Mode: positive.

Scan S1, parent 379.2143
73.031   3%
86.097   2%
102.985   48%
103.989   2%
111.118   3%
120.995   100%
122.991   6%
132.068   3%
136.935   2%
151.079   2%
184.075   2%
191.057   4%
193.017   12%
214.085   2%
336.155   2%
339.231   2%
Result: C18H35O6S+; most likely C18H34O6S as [M+H]+. No structure assigned. Likely class: Carboxylic acids and derivatives. Estimated probability 0.87. RT 7.5 min.
Candidates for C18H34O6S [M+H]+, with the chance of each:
- 22% CCCCCCCCCCCCOC(=O)CCS(=O)(=O)CCC(=O)O (in silico)
- 78% not listed
Peak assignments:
- 193.017 = C6H9O5S+ (C12H26O lost)
- 122.991 = C2H3O6+
- 120.995 = C3H5O3S+
- 102.985 = C3H3O2S+

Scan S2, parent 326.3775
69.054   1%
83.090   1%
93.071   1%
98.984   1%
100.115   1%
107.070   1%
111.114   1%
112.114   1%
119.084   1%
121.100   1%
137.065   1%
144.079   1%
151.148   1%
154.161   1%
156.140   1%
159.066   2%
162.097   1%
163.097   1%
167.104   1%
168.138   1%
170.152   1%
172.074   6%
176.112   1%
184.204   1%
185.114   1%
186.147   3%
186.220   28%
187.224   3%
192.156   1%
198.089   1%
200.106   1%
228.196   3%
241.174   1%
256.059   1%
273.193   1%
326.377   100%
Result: [M]+ of C22H48N; a weak lead is Didecyl-dimethylammonium, CCCCCCCCCC[N+](C)(C)CCCCCCCCCC or something close to it. Likely class: Organonitrogen compounds. Estimated probability 0.56. RT 7.5 min.
Candidates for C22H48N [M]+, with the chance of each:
- 56% Didecyl-dimethylammonium, CCCCCCCCCC[N+](C)(C)CCCCCCCCCC
- 44% not listed
Peak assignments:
- 326.377 = C22H48N+ precursor
- 186.220 = C12H28N+ (C10H20 lost)

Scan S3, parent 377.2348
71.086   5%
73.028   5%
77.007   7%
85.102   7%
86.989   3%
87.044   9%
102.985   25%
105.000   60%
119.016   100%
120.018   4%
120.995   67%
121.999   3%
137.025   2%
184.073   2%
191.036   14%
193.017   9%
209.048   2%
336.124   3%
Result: C19H37O5S+; most likely C19H36O5S as [M+H]+. No structure assigned. Likely class: Carboxylic acids and derivatives. This scan alone may not settle the call. Estimated probability 0.86. RT 7.6 min.
Peak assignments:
- 193.017 = C6H9O5S+ (C13H28 lost)
- 191.036 = C7H11O4S+ (C12H26O lost)
- 120.995 = C3H5O3S+
- 119.016 = C4H7O2S+
- 105.000 = C3H5O2S+
- 102.985 = C3H3O2S+
- 87.044 = C4H7O2+
- 85.102 = C6H13+
- 73.028 = C3H5O2+
- 71.086 = C5H11+

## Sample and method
Species: Pseudomonas aeruginosa
MS platform: impact
Medium: Soothill artificial sputum medium
Time: 72 h
Porcine gastric mucin % w/v: 0.5
Strain: PAO1
Setting: static 24-well plate, 37 C
Data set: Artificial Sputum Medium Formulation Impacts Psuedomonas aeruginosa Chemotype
